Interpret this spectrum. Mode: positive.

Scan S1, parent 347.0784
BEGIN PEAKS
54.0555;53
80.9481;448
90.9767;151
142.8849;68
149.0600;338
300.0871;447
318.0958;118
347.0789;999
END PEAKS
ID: Ion formula C13H16N4NaO4S+; adduct and structure open. This ion alone may not settle the call. Retention time: 2.9 min.

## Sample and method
Organism: Homo sapiens
Acquired on: Q Exactive
Extract: ethanol-water (9:1)
Method: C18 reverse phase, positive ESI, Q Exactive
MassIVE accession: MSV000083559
